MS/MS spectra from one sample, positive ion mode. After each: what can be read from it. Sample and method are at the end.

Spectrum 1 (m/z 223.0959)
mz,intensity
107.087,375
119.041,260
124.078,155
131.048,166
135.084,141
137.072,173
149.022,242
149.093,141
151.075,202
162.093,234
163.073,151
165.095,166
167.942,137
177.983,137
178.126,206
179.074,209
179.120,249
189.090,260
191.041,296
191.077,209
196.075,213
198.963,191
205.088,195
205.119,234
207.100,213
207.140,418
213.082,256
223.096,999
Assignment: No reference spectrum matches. Formula: undetermined. Precursor loses C2H4O2 to 163.073. Fragments with one fitting formula: 107.087 C8H11+. Retention time: 93 s.

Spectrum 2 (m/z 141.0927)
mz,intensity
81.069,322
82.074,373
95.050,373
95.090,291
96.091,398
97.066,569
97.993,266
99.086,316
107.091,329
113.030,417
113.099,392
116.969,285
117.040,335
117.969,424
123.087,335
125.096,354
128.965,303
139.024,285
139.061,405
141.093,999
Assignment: Tentative composition C8H13O2+. Much of the strong signal is not assigned to this ion. Retention time: 101 s.

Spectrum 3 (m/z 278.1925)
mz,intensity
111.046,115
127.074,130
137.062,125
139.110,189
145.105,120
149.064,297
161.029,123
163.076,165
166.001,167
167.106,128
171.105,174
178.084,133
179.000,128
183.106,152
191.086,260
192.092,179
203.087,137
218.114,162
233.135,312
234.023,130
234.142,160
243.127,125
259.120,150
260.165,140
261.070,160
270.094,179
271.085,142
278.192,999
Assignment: Tentative composition C20H24N+. Much of the strong signal is not assigned to this ion. Retention time: 101 s.

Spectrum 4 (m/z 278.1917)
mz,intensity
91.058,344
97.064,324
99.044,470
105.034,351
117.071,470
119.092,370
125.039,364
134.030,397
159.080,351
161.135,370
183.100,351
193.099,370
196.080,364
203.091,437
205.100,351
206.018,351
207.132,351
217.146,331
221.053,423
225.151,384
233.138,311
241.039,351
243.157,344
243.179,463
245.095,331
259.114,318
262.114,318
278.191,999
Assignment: Tentative composition C20H24N+. A better scan would help confirm this. Much of the strong signal is not assigned to this ion. Retention time: 99 s.

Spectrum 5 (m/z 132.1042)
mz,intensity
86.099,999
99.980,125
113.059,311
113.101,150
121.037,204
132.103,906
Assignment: Ion C6H14NO2+, likely [M+H]+ of C6H13NO2; structure open. A better scan would help confirm this. (p = 0.84). Retention time: 92 s.
Possible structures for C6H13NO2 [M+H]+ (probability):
- 0.19 Leucine, CC(C)CC(N)C(=O)O
- 0.04 Isoleucine, CCC(C)C(N)C(=O)O
- 0.77 none of these
Peaks:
- 132.103 precursor
- 86.099 C5H12N+ loss of CH2O2

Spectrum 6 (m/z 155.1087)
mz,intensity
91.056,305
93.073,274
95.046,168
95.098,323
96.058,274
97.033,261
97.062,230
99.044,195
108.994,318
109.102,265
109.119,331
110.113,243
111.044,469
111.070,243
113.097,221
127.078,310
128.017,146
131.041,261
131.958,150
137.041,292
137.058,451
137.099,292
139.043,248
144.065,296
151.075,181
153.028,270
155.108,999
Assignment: Tentative composition C9H15O2+. Much of the strong signal is not assigned to this ion. Retention time: 98 s.

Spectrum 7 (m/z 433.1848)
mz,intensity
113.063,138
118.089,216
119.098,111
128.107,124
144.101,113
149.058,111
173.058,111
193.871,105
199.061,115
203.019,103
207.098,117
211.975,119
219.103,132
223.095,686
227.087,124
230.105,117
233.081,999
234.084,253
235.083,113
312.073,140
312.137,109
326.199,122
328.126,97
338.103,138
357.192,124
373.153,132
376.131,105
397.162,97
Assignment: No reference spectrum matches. Formula: undetermined. Precursor loses C8H13NO5 to 230.105. Fragments with one fitting formula: 118.089 C5H12NO2+. Retention time: 102 s.

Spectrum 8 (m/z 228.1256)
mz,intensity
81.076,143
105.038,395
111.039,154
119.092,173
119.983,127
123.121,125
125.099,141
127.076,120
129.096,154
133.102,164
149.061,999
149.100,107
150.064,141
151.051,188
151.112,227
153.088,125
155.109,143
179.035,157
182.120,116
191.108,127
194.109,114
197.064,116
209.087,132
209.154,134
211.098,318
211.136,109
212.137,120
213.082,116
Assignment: Tentative composition C11H18NO4+. Retention time: 99 s.

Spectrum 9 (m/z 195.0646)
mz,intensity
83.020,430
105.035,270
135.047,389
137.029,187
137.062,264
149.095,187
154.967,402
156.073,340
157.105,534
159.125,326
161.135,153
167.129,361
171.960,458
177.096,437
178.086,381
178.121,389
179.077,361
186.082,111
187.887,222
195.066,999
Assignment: Tentative composition C8H12NaO4+. Another ion of the same compound would help confirm this. Much of the strong signal is not assigned to this ion. Retention time: 93 s.

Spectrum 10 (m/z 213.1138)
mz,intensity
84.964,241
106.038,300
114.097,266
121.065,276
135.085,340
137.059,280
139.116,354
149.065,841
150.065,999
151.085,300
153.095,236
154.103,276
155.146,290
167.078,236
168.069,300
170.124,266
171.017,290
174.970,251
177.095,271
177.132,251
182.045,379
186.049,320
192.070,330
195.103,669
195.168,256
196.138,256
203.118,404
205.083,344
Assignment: Tentative composition C11H17O4+. A better scan would help confirm this. Much of the strong signal is not assigned to this ion. Retention time: 103 s.

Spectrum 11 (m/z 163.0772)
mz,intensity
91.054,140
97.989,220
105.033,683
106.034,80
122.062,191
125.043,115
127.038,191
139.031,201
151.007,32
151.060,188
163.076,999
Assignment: Tentative composition C10H11O2+. Retention time: 106 s.

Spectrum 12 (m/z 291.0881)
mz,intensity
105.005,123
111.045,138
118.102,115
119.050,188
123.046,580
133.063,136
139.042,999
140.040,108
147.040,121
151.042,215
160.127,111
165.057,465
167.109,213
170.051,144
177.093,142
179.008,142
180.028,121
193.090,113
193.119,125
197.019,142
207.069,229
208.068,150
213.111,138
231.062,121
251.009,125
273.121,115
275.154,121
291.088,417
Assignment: Ion formula C15H15O6+; adduct and structure open. Retention time: 106 s.

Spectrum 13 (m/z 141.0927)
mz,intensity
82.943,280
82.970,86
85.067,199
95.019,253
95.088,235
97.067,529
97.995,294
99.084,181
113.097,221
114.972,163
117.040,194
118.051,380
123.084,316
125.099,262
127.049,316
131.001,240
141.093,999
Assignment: Tentative composition C8H13O2+. Retention time: 98 s.

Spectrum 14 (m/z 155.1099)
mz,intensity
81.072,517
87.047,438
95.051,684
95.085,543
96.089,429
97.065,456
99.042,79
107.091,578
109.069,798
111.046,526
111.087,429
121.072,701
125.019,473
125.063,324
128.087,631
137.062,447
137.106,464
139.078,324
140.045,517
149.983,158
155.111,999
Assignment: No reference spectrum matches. Formula: undetermined. Precursor loses C5H8 to 87.047. Fragments with one fitting formula: 81.072 C6H9+. Retention time: 95 s.

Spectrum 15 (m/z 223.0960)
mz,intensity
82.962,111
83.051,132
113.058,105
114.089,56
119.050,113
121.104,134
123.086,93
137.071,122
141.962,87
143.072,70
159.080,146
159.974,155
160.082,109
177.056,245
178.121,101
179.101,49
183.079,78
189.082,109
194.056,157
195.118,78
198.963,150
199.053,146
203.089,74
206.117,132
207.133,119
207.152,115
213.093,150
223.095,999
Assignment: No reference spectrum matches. Formula: undetermined. Precursor loses HF to 203.089, C2H6O to 177.056, CH2O2 + H2O to 159.080. Retention time: 97 s.

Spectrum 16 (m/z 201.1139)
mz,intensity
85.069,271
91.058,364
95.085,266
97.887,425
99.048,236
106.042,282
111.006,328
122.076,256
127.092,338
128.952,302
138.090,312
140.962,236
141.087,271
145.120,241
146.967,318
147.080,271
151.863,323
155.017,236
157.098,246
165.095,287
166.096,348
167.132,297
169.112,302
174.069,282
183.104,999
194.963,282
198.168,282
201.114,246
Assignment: Tentative composition C10H17O4+. Much of the strong signal is not assigned to this ion. Retention time: 101 s.

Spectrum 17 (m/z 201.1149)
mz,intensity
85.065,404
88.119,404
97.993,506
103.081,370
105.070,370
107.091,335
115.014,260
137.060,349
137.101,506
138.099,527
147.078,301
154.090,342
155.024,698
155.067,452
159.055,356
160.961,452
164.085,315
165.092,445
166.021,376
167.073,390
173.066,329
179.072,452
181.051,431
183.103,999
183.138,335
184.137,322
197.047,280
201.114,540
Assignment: Tentative composition C10H17O4+. A better scan would help confirm this. Much of the strong signal is not assigned to this ion. Retention time: 96 s.

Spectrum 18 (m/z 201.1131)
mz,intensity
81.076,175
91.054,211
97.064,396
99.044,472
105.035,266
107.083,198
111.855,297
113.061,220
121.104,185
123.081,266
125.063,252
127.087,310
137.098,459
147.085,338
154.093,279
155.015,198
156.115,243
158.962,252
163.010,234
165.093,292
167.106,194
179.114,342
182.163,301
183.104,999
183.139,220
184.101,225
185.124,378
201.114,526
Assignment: Tentative composition C10H17O4+. Retention time: 104 s.

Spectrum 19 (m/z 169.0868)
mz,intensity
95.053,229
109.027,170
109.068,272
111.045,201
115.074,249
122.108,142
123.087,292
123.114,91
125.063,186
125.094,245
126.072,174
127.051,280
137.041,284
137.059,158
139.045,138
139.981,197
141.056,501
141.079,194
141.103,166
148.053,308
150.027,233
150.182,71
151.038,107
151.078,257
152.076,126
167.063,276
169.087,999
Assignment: Ion C9H13O3+, likely [M+H]+ of C9H12O3; structure open. Retention time: 103 s.

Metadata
Species: Homo sapiens
Mass spectrometer: maXis
Preparation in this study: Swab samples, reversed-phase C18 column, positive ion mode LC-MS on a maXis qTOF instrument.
Sample metadata: material: skin swab, hand; method: C18 column, positive mode, maXis
Project: Surferbiome Morocco
Repository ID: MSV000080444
